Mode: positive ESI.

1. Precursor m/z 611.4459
strong (>30%): 557.4064 [C34H55NO5+•] 558.4080 575.4185 [C37H55N2O3+] 611.4369 [precursor]
medium (5-30%): 337.2510 559.4119 576.4237 577.4138 593.4239 594.4278
weak (<5%): 103.1201 119.0833 319.2399 595.4342
What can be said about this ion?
Ion C37H59N2O5+, likely [M+H]+ of C37H58N2O5; structure open. Observed at 1070 s.
Possible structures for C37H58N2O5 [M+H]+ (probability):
  CC(CCC(=O)NCCCCCNC(=O)Cc1ccccc1)C1CCC2C3C(O)CC4CC(O)CCC4(C)C3CC(O)C12C (in silico) (0.15)
  Cc1ccc(C(=O)NCCCCCNC(=O)CCC(C)C2CCC3C4C(O)CC5CC(O)CCC5(C)C4CC(O)C23C)cc1 (in silico) (0.05)
  other (0.80)

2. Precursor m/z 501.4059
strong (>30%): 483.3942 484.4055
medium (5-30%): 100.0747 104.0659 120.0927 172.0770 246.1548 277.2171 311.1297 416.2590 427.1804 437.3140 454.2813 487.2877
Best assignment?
Formula candidates: C31H53N2O3+ (39% of fragment height). If right, neutral C31H52N2O3, [M+H]+. If C31H53N2O3+: fragments: 483.3942 C31H51N2O2+, 277.2171 C18H29O2+, 172.0770 C11H10NO+, 100.0747 C5H10NO+. Precursor loses H2O to 483.3942. Observed at 1071 s.

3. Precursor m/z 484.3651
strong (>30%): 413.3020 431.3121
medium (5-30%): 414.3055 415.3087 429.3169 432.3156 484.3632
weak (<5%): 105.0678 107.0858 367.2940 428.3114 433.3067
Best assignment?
Best ion formula, uncertain: C27H50NO6+. This spectrum alone may not be enough to confirm it. Observed at 1072 s.

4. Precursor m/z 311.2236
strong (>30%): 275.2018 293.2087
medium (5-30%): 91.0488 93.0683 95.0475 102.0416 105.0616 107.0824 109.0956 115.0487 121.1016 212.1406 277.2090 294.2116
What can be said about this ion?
Ion C18H31O4+, likely [M+H]+ of C18H30O4; structure open. Observed at 1073 s.

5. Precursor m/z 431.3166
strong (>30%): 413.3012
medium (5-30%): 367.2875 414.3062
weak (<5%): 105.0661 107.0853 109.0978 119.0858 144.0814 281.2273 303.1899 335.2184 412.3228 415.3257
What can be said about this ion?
Best ion formula, uncertain: C27H43O4+. Observed at 1077 s.

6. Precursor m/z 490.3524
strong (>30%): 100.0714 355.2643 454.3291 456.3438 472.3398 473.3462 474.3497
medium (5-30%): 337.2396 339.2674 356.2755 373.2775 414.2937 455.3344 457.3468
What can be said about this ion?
Precursor loses H2O to 472.3398, 2 H2O to 454.3291. Observed at 1078 s.

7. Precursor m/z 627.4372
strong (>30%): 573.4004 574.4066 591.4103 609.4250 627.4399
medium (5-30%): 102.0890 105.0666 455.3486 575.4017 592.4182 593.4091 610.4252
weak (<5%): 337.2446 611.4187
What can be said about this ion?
Formula candidates: C32H59N4O8+ (79% of fragment height). Precursor loses H2O to 609.4250. Observed at 1080 s.

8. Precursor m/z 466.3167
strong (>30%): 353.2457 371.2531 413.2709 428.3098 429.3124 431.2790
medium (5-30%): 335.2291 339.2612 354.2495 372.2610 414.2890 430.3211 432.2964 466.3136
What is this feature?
Precursor loses H2O + NH3 to 431.2790. Observed at 1082 s.

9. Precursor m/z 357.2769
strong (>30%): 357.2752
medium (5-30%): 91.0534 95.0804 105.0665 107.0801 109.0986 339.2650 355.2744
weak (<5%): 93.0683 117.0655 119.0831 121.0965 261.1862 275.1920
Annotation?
Precursor loses H2O to 339.2650. By mass alone: 121.0965 C4H13N2O2+, 117.0655 C4H9N2O2+. Observed at 1090 s.

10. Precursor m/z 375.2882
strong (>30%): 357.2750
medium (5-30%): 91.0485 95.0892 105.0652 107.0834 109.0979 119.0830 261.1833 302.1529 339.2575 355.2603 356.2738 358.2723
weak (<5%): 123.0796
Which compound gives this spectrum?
Formula candidates: C19H39N2O5+ (46% of fragment height). If right, neutral C19H38N2O5, [M+H]+. If C19H39N2O5+: main product ions: 357.2750 C19H37N2O4+, 261.1833 C12H25N2O4+, 123.0796 C8H11O+, 119.0830 C4H11N2O2+, 105.0652 C3H9N2O2+. Precursor loses H2O to 357.2750. Observed at 1091 s.

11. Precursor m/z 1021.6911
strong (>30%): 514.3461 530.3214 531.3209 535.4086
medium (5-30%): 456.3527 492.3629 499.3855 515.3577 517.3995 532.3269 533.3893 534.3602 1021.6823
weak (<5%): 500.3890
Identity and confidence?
Best ion formula, uncertain: C58H98KN2O10+. This ion alone may not settle the call. Much of the strong signal is not assigned to this ion. Observed at 1091 s.

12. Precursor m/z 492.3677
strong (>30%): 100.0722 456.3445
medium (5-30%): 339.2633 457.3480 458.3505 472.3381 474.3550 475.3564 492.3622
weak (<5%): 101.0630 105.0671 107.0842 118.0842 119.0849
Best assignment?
Precursor loses H2O to 474.3550, 2 H2O to 456.3445. Observed at 1093 s.

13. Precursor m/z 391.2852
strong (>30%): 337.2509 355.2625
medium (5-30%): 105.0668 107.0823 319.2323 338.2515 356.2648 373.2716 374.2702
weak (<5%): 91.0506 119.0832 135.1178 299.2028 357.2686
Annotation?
Best ion formula, uncertain: C24H39O4+. This ion alone may not settle the call. Observed at 1096 s.

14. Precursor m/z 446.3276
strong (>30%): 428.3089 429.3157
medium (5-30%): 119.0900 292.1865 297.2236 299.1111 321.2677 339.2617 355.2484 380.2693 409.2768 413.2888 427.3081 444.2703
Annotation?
Best ion formula, uncertain: C27H44NO4+. Much of the strong signal is not assigned to this ion. Observed at 1097 s.

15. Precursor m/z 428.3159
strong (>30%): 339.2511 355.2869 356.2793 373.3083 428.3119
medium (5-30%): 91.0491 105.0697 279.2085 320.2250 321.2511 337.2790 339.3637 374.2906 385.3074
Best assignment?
Precursor loses HNCO to 385.3074. By mass alone: 105.0697 C8H9+. Observed at 1097 s.

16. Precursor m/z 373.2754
strong (>30%): 355.2646 [C24H35O2+] 357.2762
medium (5-30%): 95.0772 105.0649 107.0834 109.0958 144.0907 337.2560 [C24H33O+] 338.2520 339.2696 356.2762 371.2522
weak (<5%): 357.8718 358.2897
Annotation?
Ion C24H37O3+, likely [M+H]+ of C24H36O3; structure open. Observed at 1098 s.

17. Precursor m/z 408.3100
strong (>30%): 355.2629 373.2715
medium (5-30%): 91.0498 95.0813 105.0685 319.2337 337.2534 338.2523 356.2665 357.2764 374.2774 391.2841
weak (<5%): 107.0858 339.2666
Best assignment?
Formula candidates: C22H43NNaO4+ (62% of fragment height). Precursor loses NH3 to 391.2841, H2O + NH3 to 373.2715. Observed at 1101 s.

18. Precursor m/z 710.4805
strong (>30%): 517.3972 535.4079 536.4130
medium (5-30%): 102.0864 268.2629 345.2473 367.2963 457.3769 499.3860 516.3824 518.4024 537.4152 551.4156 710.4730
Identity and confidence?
Formula candidates: C39H69NO8P+ (94% of fragment height). Observed at 1102 s.

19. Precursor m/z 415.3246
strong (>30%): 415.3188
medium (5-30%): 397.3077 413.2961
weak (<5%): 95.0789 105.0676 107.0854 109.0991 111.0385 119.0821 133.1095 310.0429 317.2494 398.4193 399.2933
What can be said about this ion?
Best ion formula, uncertain: C27H43O3+. Observed at 1107 s.

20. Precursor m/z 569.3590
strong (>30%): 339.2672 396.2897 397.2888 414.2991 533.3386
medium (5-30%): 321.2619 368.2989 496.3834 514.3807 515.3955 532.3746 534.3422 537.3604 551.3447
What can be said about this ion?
Precursor loses H2O to 551.3447, 2 H2O to 533.3386. Observed at 1108 s.

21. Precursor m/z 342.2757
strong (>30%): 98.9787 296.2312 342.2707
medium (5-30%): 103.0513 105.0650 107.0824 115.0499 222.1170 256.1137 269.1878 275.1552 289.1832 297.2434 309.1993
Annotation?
Precursor loses C2H6O to 296.2312. By mass alone: 115.0499 C4H7N2O2+, 105.0650 C3H9N2O2+. Observed at 1109 s.

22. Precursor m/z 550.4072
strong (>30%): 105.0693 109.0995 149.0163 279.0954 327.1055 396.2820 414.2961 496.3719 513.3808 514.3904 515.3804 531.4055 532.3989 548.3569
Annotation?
Precursor loses 3 H2O to 496.3719. Observed at 1109 s.

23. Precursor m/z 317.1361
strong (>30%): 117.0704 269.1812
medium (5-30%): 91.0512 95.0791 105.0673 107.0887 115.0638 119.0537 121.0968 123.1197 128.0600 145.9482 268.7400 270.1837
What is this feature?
By mass alone: 121.0968 C4H13N2O2+, 117.0704 C9H9+. Observed at 1112 s.

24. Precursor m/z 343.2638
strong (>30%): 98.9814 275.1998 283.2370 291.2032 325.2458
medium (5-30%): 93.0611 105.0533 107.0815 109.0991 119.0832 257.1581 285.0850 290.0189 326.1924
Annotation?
Precursor loses C5H8 to 275.1998. By mass alone: 107.0815 C3H11N2O2+. Observed at 1115 s.

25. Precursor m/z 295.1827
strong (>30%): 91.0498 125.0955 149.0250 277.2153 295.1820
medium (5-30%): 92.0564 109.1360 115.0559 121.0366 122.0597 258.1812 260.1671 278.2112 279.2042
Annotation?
Best ion formula, uncertain: C19H23N2O+. Much of the strong signal is not assigned to this ion. Observed at 1116 s.

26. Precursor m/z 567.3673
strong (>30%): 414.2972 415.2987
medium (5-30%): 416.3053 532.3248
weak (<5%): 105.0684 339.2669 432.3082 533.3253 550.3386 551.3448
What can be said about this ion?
Formula candidates: C30H51N2O8+ (80% of fragment height). Observed at 1119 s.

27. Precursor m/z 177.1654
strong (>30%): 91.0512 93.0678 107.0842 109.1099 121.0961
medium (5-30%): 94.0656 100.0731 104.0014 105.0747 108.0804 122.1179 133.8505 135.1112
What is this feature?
Best ion formula, uncertain: C13H21+. A better scan would help confirm this. Much of the strong signal is not assigned to this ion. Observed at 1123 s.

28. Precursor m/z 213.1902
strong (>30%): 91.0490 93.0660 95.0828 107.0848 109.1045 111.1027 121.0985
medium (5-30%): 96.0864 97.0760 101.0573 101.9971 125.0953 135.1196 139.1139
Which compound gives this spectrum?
No confident match or formula. Observed at 1124 s.

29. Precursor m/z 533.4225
strong (>30%): 100.0717 497.4031 [C33H53O3+] 498.4044 515.4127 [C33H55O4+]
medium (5-30%): 321.2545 339.2682 340.2732 356.2876 479.3697 499.3982 516.4154 517.4068 531.3254 533.4224 [precursor]
What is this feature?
Ion C33H57O5+, likely [M+H]+ of C33H56O5; structure open. Observed at 1127 s.

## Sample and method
Sample origin: Streptomyces
MS platform: GCT
Setting: marine sponge-associated
Material: bacterial culture isolated from marine sponge
Data set: Streptomyces from around Sabang island
Accession: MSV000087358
